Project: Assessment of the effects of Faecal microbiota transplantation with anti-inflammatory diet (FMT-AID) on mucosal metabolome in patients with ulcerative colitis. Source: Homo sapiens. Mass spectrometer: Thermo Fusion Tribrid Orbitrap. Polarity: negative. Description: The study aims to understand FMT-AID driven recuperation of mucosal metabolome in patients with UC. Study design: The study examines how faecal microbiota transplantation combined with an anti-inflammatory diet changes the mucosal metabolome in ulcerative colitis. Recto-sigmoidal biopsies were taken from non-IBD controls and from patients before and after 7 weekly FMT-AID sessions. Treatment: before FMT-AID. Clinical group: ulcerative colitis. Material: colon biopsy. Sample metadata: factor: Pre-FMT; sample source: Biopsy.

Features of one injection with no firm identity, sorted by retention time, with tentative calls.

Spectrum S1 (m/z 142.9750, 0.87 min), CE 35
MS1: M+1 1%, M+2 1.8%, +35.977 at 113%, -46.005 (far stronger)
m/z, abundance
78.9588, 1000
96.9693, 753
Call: Tentative composition CH4O6P-. (p = 0.87).
Peaks: 96.9693: H2O4P- loss of CH2O2 | 78.9588: O3P- loss of CH2O2 + H2O

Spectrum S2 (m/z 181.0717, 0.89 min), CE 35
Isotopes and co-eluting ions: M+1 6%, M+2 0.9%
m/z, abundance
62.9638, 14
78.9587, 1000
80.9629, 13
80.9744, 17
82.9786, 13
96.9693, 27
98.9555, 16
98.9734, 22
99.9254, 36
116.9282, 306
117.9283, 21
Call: Tentative composition C6H13O6-. Some main peaks are unassigned, so the spectrum may be mixed.

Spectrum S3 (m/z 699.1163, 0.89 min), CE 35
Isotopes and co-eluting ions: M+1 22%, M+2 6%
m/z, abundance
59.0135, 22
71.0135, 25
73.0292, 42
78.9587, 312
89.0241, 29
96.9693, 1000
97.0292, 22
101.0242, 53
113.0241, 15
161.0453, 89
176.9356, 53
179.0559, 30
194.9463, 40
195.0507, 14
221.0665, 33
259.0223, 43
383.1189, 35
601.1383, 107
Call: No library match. No confident formula. Losses from the precursor: H3PO4 to 601.1383.

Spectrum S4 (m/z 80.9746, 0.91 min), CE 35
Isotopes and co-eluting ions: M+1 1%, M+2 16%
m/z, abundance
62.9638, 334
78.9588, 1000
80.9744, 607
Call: Composition H2O3P-; not identified further. May be an in-source fragment.

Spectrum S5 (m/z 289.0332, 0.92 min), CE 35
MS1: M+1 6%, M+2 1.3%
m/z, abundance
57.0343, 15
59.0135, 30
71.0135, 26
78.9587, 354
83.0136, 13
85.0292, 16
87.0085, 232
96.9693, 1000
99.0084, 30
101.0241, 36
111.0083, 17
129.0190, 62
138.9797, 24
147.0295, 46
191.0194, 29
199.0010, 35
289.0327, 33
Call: [M-H]- of C7H15O10P; best candidate, uncertain: Sedoheptulose 7-phosphate, O=C(CO)C(O)C(O)C(O)C(O)COP(=O)(O)O. Likely class: Organooxygen compounds. (p = 0.56).
Structure candidates for C7H15O10P [M-H]-, most likely first: Sedoheptulose 7-phosphate, O=C(CO)C(O)C(O)C(O)C(O)COP(=O)(O)O (0.56) | O=P(O)(O)OCC1OC(O)(CO)C(O)C(O)C1O (0.05) | other (0.39)
Peaks: 289.0327: C7H14O10P- precursor | 147.0295: C5H7O5- | 129.0190: C5H5O4- | 96.9693: H2O4P- | 87.0085: C3H3O3- | 78.9587: O3P-

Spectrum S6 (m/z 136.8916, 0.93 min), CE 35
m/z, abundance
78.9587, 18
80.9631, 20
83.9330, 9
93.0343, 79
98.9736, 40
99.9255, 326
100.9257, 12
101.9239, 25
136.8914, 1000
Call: Reads as inorganic or metal-containing ion. (p = 0.80)

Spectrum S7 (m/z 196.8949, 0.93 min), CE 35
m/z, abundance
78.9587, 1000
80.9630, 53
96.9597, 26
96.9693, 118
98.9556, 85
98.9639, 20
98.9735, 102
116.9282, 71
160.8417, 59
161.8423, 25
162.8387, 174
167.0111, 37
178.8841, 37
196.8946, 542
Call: Reads as inorganic or metal-containing ion. (p = 0.80)

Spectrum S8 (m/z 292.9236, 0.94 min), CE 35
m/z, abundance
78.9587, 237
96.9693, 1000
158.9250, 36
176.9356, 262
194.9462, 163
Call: Reads as inorganic or metal-containing ion. (p = 0.80)
